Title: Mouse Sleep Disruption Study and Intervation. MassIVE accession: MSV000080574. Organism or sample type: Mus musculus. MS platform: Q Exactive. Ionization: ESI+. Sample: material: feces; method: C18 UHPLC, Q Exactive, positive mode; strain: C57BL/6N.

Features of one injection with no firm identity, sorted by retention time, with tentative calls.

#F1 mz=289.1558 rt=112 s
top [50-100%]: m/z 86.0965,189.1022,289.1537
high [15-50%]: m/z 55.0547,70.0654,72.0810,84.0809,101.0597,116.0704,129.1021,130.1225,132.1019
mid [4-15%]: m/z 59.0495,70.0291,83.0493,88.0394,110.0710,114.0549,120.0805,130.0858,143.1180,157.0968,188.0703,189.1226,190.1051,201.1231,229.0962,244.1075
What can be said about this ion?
By mass alone: 120.0805 C8H10N+, 116.0704 C5H10NO2+, 114.0549 C5H8NO2+, 88.0394 C3H6NO2+, 86.0965 C5H12N+, 84.0809 C5H10N+, 72.0810 C4H10N+, 70.0654 C4H8N+, 70.0291 C3H4NO+, 59.0495 C3H7O+, 55.0547 C4H7+. Formula candidates: C16H21N2O3+, score 0.18. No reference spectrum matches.

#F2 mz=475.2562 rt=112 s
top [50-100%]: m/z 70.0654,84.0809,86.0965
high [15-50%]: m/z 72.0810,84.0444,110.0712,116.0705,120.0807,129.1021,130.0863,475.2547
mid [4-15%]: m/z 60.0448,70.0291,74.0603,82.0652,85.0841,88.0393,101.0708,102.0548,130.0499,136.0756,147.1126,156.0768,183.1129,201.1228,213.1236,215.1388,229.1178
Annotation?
By mass alone: 130.0499 C5H8NO3+, 120.0807 C8H10N+, 116.0705 C5H10NO2+, 102.0548 C4H8NO2+, 101.0708 C4H9N2O+, 88.0393 C3H6NO2+, 86.0965 C5H12N+, 84.0809 C5H10N+, 84.0444 C4H6NO+, 74.0603 C3H8NO+, 72.0810 C4H10N+, 70.0654 C4H8N+. No confident formula. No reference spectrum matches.

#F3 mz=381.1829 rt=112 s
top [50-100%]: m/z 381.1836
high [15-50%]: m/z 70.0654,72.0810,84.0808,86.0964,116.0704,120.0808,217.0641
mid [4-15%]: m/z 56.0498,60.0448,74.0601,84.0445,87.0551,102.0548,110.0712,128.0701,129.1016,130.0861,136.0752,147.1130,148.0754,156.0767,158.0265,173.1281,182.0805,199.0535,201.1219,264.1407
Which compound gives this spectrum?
By mass alone: 120.0808 C8H10N+, 116.0704 C5H10NO2+, 102.0548 C4H8NO2+, 87.0551 C3H7N2O+, 86.0964 C5H12N+, 84.0808 C5H10N+, 84.0445 C4H6NO+, 74.0601 C3H8NO+, 72.0810 C4H10N+, 70.0654 C4H8N+, 60.0448 C2H6NO+, 56.0498 C3H6N+. No confident formula. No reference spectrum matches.

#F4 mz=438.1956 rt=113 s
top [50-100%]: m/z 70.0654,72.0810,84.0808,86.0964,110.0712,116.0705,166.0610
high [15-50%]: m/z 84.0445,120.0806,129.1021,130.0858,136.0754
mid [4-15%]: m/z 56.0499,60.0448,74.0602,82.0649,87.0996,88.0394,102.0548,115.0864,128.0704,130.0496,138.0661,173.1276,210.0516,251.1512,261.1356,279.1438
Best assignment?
By mass alone: 130.0496 C5H8NO3+, 120.0806 C8H10N+, 116.0705 C5H10NO2+, 115.0864 C5H11N2O+, 102.0548 C4H8NO2+, 88.0394 C3H6NO2+, 86.0964 C5H12N+, 84.0808 C5H10N+, 84.0445 C4H6NO+, 74.0602 C3H8NO+, 72.0810 C4H10N+, 70.0654 C4H8N+, 60.0448 C2H6NO+. No confident formula. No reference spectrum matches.

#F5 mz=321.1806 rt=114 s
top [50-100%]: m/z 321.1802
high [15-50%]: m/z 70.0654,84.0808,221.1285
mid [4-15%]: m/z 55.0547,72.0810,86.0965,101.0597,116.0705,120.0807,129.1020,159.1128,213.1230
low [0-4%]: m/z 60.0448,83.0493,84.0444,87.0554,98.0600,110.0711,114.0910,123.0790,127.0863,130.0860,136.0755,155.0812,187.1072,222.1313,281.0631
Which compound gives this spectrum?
By mass alone: 120.0807 C8H10N+, 116.0705 C5H10NO2+, 87.0554 C3H7N2O+, 86.0965 C5H12N+, 84.0808 C5H10N+, 84.0444 C4H6NO+, 72.0810 C4H10N+, 70.0654 C4H8N+, 60.0448 C2H6NO+, 55.0547 C4H7+. Formula candidates: C17H25N2O4+, score 0.41. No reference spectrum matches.

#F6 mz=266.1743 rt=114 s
top [50-100%]: m/z 266.1746 [C15H24NO3+ precursor]
mid [4-15%]: m/z 70.0655 [C4H8N+],84.0809 [C5H10N+],86.0965 [C5H12N+],94.0651 [C6H8N+],120.0808 [C8H10N+],130.0863,148.1119 [C10H14N+],166.1226 [C10H16NO+],192.1014 [C11H14NO2+],204.1383 [C13H18NO+],224.1281 [C12H18NO3+]
low [0-4%]: m/z 55.0548 [C4H7+],72.0811 [C4H10N+],82.0650 [C5H8N+],101.0596 [C5H9O2+],116.0705 [C5H10NO2+],122.0604 [C7H8NO+],122.0711,137.1074,146.0964 [C10H12N+],163.1230,180.1023 [C10H14NO2+],189.0904 [C12H13O2+],191.1186,193.1333,221.1651,222.1479 [C13H20NO2+]
What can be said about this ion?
[M+H]+ of C15H23NO3; best candidate, uncertain: oxprenolol, C=CCOc1ccccc1OCC(O)CNC(C)C. Confidence 0.67.
Possible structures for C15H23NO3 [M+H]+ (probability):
0.67 oxprenolol, C=CCOc1ccccc1OCC(O)CNC(C)C
0.33 something else

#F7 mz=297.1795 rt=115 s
top [50-100%]: m/z 180.1018 [C10H14NO2+]
high [15-50%]: m/z 297.1799 [C15H25N2O4+ precursor]
mid [4-15%]: m/z 70.0654 [C4H8N+],80.0496 [C5H6N+],84.0809 [C5H10N+],101.0596 [C5H9O2+],134.0962 [C9H12N+],181.1053
What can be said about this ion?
Ion formula probably C15H25N2O4+. This spectrum alone may not be enough to confirm it. Confidence 0.59.

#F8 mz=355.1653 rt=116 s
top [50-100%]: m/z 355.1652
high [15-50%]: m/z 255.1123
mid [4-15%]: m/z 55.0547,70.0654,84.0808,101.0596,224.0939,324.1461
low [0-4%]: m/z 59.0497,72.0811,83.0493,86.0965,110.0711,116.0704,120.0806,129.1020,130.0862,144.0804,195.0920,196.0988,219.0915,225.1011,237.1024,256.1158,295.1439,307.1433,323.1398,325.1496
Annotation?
By mass alone: 120.0806 C8H10N+, 116.0704 C5H10NO2+, 86.0965 C5H12N+, 84.0808 C5H10N+, 72.0811 C4H10N+, 70.0654 C4H8N+, 55.0547 C4H7+. Formula candidates: C20H23N2O4+, score 0.44. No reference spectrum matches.

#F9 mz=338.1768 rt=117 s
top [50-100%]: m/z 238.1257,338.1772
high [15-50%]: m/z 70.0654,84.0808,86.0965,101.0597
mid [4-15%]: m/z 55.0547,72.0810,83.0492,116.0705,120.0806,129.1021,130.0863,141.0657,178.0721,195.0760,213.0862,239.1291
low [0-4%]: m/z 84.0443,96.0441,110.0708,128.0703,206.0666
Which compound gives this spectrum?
By mass alone: 120.0806 C8H10N+, 116.0705 C5H10NO2+, 86.0965 C5H12N+, 84.0808 C5H10N+, 72.0810 C4H10N+, 70.0654 C4H8N+, 55.0547 C4H7+. No confident formula. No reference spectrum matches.

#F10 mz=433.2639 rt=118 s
top [50-100%]: m/z 70.0654 [C4H8N+],84.0809 [C5H10N+],86.0965 [C5H12N+]
high [15-50%]: m/z 72.0811 [C4H10N+],74.0603 [C3H8NO+],84.0447 [C4H6NO+],110.0712 [C5H8N3+],116.0705 [C5H10NO2+],120.0805 [C8H10N+],129.1020 [C6H13N2O+],215.1389 [C10H19N2O3+],233.1490 [C10H21N2O4+]
mid [4-15%]: m/z 56.0499 [C3H6N+],60.0448 [C2H6NO+],102.0550 [C4H8NO2+],128.0708 [C6H10NO2+],130.0862,132.1016 [C6H14NO2+],136.0755 [C8H10NO+],141.1018 [C7H13N2O+],159.0917 [C10H11N2+],173.1283 [C8H17N2O2+],183.1132 [C9H15N2O2+],189.0875 [C7H13N2O4+],201.1230 [C9H17N2O3+],284.1603 [C13H22N3O4+]
What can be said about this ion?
Ion formula probably C19H37N4O7+. Confidence 0.56.

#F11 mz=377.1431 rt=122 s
top [50-100%]: m/z 243.0874,377.1443 [C17H21N4O6+ precursor]
high [15-50%]: m/z 70.0654 [C4H8N+],84.0808 [C5H10N+],86.0965 [C5H12N+],116.0705 [C5H10NO2+],164.1069 [C10H14NO+],185.0918 [C8H13N2O3+],200.1276,323.1959
mid [4-15%]: m/z 57.0339 [C3H5O+],69.0338 [C4H5O+],71.0493 [C4H7O+],72.0810 [C4H10N+],81.0337 [C5H5O+],84.0445 [C4H6NO+],99.0439 [C5H7O2+],110.0711 [C5H8N3+],120.0807 [C8H10N+],129.1020 [C6H13N2O+],130.0860,166.1222 [C10H16NO+],172.0863 [C10H10N3+],213.0875 [C9H13N2O4+],235.1073 [C12H15N2O3+],244.0909,324.1991,359.1348 [C17H19N4O5+]
Best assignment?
[M+H]+ of C17H20N4O6, probably Riboflavin, Cc1cc2nc3c(=O)[nH]c(=O)nc-3n(CC(O)C(O)C(O)CO)c2cc1C. Class: Pteridines and derivatives. Confidence 0.81.
Possible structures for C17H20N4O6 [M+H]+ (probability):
0.81 Riboflavin, Cc1cc2nc3c(=O)[nH]c(=O)nc-3n(CC(O)C(O)C(O)CO)c2cc1C
0.04 Cc1cc2nc3[nH]c(=O)n(CC(O)C(O)C(O)CO)c(=O)c3nc2cc1C
0.15 something else

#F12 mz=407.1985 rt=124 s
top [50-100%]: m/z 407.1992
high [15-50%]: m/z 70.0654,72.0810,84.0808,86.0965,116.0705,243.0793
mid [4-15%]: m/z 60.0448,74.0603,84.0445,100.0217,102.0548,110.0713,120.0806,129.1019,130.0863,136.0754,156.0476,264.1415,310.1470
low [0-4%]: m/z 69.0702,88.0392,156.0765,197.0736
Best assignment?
By mass alone: 120.0806 C8H10N+, 116.0705 C5H10NO2+, 102.0548 C4H8NO2+, 88.0392 C3H6NO2+, 86.0965 C5H12N+, 84.0808 C5H10N+, 84.0445 C4H6NO+, 74.0603 C3H8NO+, 72.0810 C4H10N+, 70.0654 C4H8N+, 60.0448 C2H6NO+. Formula candidates: C21H31N2O4S+, score 0.22. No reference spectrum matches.

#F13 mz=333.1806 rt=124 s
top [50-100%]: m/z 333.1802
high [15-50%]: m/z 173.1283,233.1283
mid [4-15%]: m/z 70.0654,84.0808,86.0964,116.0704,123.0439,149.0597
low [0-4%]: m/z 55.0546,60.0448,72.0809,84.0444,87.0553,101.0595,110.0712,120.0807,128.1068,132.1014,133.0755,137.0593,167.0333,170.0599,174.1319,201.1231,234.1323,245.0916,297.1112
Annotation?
By mass alone: 133.0755 C8H9N2+, 120.0807 C8H10N+, 116.0704 C5H10NO2+, 87.0553 C3H7N2O+, 86.0964 C5H12N+, 84.0808 C5H10N+, 84.0444 C4H6NO+, 72.0809 C4H10N+, 70.0654 C4H8N+, 60.0448 C2H6NO+, 55.0546 C4H7+. Formula candidates: C18H25N2O4+, score 0.31. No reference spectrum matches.

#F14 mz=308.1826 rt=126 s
top [50-100%]: m/z 308.1845 [C17H26NO4+ precursor]
high [15-50%]: m/z 70.0654 [C4H8N+],72.0810 [C4H10N+],84.0808 [C5H10N+],86.0965 [C5H12N+],96.0443 [C5H6NO+],116.0705 [C5H10NO2+],177.0546 [C10H9O3+],190.1225 [C12H16NO+],208.1335 [C12H18NO2+]
mid [4-15%]: m/z 55.0546 [C4H7+],69.0701 [C5H9+],81.0334 [C5H5O+],81.0698 [C6H9+],83.0492 [C5H7O+],84.0443 [C4H6NO+],101.0597 [C5H9O2+],110.0714,114.1025,118.0679,120.0805 [C8H10N+],123.0798 [C8H11O+],129.1019,130.0860,131.1287,137.0593 [C8H9O2+],213.1018,259.1077
Best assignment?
Ion formula probably C17H26NO4+. A better scan would help confirm this. Confidence 0.56.

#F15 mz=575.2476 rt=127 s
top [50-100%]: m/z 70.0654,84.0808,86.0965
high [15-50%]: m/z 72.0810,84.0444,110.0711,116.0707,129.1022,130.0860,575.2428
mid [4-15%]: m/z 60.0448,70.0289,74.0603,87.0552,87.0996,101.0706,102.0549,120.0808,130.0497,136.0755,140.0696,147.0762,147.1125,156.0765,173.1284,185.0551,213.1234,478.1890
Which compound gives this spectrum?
By mass alone: 130.0497 C5H8NO3+, 120.0808 C8H10N+, 116.0707 C5H10NO2+, 102.0549 C4H8NO2+, 87.0552 C3H7N2O+, 86.0965 C5H12N+, 84.0808 C5H10N+, 84.0444 C4H6NO+, 74.0603 C3H8NO+, 72.0810 C4H10N+, 70.0654 C4H8N+. No confident formula. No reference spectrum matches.
